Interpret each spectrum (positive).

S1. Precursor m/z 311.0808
156.0768 100 C6H10N3O2+ (*Nc1cc(OC)nc(OC)n1)
108.0446 41 C6H6NO+
156.0115 36 C6H6NO2S+ (*S(=O)(=O)c1ccc(N)cc1)
311.0812 15 C12H15N4O4S+ precursor
92.0499 14 C6H6N+ (*c1ccc(N)cc1)
245.1027 10 C12H13N4O2+ (H2O2S lost)
154.0611 10 C6H8N3O2+ (*Nc1cc(OC)nc(OC)n1)
173.0583 9
218.0224 9 C6H8N3O4S+ (*S(=O)(=O)Nc1cc(OC)nc(OC)n1)
157.0793 7
155.0685 7
230.0794 5
127.0505 4 C5H7N2O2+
141.0531 4
109.0479 3
157.0148 3
157.0489 2
Interpretation: Likely Sulfadimethoxine, COc1cc(NS(=O)(=O)c2ccc(N)cc2)nc(OC)n1 (C12H14N4O4S, [M+H]+). Class: Benzene and substituted derivatives. Retention time: 4.5 min.
Possible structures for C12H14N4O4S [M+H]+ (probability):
- Sulfadimethoxine, COc1cc(NS(=O)(=O)c2ccc(N)cc2)nc(OC)n1 (0.79)
- sulphamoprine, COc1cc(OC)nc(NS(=O)(=O)c2ccc(N)cc2)n1 (0.09)
- Sulfadoxine, COc1ncnc(NS(=O)(=O)c2ccc(N)cc2)c1OC (0.05)
- other (0.07)

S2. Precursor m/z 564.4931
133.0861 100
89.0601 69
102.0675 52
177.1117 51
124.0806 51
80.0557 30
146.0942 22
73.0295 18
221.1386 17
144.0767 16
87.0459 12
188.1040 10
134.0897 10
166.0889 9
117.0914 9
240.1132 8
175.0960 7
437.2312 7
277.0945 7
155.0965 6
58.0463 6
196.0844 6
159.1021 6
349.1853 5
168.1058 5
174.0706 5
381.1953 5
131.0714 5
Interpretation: Small ions: 159.1021 C8H15O3+, 144.0767 C5H10N3O2+, 133.0861 C6H13O3+, 117.0914 C6H13O2+, 89.0601 C4H9O2+. Often a marker: 133.0861 (polyethylene glycol unit), 89.0601 (polyethylene glycol unit); isomers are possible. Retention time: 5.4 min.

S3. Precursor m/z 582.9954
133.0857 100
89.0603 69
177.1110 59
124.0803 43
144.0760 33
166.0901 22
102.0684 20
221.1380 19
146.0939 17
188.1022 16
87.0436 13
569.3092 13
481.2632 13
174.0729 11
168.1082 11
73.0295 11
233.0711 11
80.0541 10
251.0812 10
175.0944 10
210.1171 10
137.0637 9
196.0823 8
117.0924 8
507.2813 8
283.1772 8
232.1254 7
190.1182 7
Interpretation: Small ions: 144.0760 C5H10N3O2+, 89.0603 C4H9O2+, 87.0436 C4H7O2+. Often a marker: 89.0603 (polyethylene glycol unit); isomers are possible. Retention time: 5.4 min.

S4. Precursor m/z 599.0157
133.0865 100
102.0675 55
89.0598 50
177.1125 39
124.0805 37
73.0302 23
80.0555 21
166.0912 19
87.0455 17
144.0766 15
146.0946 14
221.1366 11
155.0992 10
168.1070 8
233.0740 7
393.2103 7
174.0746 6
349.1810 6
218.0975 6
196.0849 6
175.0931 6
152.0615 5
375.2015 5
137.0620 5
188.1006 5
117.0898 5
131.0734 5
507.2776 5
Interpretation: Small ions: 144.0766 C5H10N3O2+, 133.0865 C6H13O3+, 89.0598 C4H9O2+. Often a marker: 133.0865 (polyethylene glycol unit), 89.0598 (polyethylene glycol unit); isomers are possible. Retention time: 5.4 min.

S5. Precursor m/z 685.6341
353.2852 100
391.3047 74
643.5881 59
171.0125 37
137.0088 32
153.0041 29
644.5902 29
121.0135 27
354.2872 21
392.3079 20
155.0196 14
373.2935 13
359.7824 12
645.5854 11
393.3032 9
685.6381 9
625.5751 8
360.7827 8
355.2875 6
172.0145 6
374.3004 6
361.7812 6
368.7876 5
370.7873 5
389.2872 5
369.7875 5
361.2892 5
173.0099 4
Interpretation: Precursor loses C3H6 to 643.5881. Candidate ion formulas, none certain: C42H85O6+ (score 0.85, explains 47%). The first would be C42H84O6 as [M+H]+. If C42H85O6+: fragment formulas: 643.5881 C39H79O6+, 625.5751 C39H77O5+, 391.3047 C21H43O6+, 373.2935 C21H41O5+, 137.0088 C3H5O6+, 121.0135 C3H5O5+. Retention time: 7.4 min.

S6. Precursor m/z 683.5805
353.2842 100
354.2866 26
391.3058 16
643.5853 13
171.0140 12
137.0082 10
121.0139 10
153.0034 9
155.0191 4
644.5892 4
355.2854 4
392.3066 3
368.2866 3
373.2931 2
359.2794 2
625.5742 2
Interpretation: Candidate ion formulas, none certain: C41H79O7+ (score 0.48, explains 67%). Retention time: 8.6 min.

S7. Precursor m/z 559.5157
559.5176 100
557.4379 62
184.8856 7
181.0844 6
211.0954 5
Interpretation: Composition C34H68N2NaO2+; not identified further. This ion alone may not settle the call. Retention time: 9.7 min.

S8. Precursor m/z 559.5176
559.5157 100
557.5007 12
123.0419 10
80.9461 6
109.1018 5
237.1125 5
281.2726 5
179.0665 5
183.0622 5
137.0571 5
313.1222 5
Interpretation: Composition C34H68N2NaO2+; not identified further. This ion alone may not settle the call. Retention time: 10.4 min.

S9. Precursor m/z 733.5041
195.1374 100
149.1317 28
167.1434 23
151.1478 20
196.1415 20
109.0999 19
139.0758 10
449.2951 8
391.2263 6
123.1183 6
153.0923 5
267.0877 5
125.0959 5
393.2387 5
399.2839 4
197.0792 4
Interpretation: Small ions: 167.1434 C11H19O+, 151.1478 C11H19+, 149.1317 C11H17+, 139.0758 C8H11O2+. Retention time: 10.7 min.

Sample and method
Instrument: maXis
Preparation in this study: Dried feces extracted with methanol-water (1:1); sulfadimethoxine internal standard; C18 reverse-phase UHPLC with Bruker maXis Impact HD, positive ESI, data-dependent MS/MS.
Method: C18 positive ESI maXis
Material: standard mix
Run type: standard
Title: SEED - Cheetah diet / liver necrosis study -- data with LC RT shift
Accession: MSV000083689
